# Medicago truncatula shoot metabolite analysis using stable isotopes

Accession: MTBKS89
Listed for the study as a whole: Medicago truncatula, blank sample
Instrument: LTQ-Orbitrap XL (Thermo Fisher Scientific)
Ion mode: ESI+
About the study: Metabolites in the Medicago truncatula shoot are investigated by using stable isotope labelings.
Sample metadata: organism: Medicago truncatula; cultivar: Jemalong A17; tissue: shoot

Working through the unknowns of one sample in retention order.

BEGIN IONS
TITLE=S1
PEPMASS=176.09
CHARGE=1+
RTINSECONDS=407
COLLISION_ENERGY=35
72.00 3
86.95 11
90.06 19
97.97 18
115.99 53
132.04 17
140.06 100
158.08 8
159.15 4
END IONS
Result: Tentative composition C7H14NO4+. This spectrum alone may not be enough to confirm it.

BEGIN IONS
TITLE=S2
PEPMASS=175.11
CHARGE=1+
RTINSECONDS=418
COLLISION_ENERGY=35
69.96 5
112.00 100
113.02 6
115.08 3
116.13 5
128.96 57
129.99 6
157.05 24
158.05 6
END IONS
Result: Tentative composition C7H15N2O3+. This spectrum alone may not be enough to confirm it.

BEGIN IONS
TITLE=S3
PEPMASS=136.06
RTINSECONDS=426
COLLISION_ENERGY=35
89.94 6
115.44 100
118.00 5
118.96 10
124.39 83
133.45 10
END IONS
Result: Tentative composition C5H6N5+. This spectrum alone may not be enough to confirm it.

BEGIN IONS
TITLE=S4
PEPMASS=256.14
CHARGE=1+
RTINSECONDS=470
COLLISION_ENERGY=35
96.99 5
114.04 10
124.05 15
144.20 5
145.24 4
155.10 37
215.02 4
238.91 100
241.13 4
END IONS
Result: Tentative composition C9H22NO7+. This spectrum alone may not be enough to confirm it.

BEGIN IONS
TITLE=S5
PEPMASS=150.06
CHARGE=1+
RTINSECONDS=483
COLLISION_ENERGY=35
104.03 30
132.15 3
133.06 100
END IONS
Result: Tentative composition C5H12NO2S+. This spectrum alone may not be enough to confirm it.

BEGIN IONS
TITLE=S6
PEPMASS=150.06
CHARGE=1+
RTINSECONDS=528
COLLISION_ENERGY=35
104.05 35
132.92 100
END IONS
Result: Tentative composition C5H12NO2S+. This spectrum alone may not be enough to confirm it.

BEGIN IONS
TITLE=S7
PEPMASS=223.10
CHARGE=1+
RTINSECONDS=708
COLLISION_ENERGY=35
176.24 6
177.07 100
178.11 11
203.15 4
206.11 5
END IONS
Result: Tentative composition C12H15O4+. This spectrum alone may not be enough to confirm it.

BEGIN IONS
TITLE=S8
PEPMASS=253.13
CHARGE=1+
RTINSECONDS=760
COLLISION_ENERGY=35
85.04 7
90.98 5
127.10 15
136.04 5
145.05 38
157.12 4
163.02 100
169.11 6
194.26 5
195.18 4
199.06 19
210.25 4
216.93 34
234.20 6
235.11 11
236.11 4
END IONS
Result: Tentative composition C10H21O7+. This spectrum alone may not be enough to confirm it.

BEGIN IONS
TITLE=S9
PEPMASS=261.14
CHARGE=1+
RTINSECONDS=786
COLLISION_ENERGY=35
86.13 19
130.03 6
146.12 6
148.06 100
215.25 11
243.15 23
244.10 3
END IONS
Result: Tentative composition C11H21N2O5+. This spectrum alone may not be enough to confirm it.
Structure candidates for C11H20N2O5 [M+H]+, most likely first: gamma-Glutamylleucine, CC(C)CC(NC(=O)CCC(N)C(=O)O)C(=O)O 30%; gamma-Glu-Ile, CCC(C)C(NC(=O)CCC(N)C(=O)O)C(=O)O 10%; something else 60%

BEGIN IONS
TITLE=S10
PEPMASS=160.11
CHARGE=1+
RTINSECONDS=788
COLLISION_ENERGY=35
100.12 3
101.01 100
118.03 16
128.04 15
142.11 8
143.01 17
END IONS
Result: Tentative composition C6H14N3O2+. This spectrum alone may not be enough to confirm it.

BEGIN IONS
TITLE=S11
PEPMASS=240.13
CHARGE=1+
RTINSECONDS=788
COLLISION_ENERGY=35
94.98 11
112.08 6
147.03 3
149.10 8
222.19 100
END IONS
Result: Tentative composition C11H18N3O3+. This spectrum alone may not be enough to confirm it.

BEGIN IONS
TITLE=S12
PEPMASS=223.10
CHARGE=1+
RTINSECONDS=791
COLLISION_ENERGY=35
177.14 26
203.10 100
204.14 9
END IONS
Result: Tentative composition C12H15O4+. This spectrum alone may not be enough to confirm it.

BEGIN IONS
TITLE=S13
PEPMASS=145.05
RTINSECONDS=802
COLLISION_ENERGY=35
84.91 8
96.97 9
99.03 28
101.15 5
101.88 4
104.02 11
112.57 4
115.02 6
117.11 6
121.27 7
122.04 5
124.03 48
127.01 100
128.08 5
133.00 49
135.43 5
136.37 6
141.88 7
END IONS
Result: Tentative composition C6H9O4+. This spectrum alone may not be enough to confirm it.

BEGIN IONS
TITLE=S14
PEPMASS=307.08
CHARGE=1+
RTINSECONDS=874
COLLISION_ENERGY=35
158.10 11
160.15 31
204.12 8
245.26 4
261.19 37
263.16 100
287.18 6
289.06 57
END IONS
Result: Tentative composition C15H15O7+. This spectrum alone may not be enough to confirm it.

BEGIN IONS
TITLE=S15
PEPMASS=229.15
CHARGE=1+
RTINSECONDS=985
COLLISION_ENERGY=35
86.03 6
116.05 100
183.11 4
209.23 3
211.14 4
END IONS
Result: Tentative composition C11H21N2O3+. This spectrum alone may not be enough to confirm it.
Structure candidates for C11H20N2O3 [M+H]+, most likely first: H-Ile-Pro-OH, CCC(C)C(N)C(=O)N1CCCC1C(=O)O 13%; Leucylproline, CC(C)CC(N)C(=O)N1CCCC1C(=O)O 9%; something else 78%

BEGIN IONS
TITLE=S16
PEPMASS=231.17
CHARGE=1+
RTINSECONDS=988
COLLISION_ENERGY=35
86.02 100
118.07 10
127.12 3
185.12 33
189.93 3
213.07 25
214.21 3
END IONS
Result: Tentative composition C11H23N2O3+. This spectrum alone may not be enough to confirm it.

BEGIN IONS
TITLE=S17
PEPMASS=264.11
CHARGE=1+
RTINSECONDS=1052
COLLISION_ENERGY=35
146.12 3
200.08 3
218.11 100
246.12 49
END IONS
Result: Tentative composition C10H18NO7+. This spectrum alone may not be enough to confirm it.

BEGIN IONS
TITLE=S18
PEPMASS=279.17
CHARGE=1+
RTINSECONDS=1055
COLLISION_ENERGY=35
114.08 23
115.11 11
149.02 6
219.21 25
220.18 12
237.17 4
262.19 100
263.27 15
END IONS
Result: Tentative composition C15H23N2O3+. This spectrum alone may not be enough to confirm it.

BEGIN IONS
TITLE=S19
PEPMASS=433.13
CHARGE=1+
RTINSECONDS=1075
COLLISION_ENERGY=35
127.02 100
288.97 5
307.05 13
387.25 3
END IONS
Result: Tentative composition C18H25O12+. This spectrum alone may not be enough to confirm it.

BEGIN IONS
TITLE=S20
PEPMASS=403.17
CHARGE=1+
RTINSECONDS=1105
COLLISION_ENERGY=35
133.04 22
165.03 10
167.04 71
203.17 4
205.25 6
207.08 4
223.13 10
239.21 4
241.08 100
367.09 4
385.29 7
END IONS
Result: Tentative composition C22H27O7+. This spectrum alone may not be enough to confirm it.

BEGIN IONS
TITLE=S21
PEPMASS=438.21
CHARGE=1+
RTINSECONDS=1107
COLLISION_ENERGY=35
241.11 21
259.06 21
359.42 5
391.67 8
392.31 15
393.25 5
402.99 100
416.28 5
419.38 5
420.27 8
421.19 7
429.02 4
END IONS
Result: Tentative composition C20H33NNaO8+. This spectrum alone may not be enough to confirm it.

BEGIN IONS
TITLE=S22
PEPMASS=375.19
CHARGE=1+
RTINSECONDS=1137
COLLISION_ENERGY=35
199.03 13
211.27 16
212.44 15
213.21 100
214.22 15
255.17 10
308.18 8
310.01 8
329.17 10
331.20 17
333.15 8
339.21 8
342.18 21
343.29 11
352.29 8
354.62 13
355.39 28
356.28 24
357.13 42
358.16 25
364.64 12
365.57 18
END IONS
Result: Tentative composition C15H27N4O7+. This spectrum alone may not be enough to confirm it.
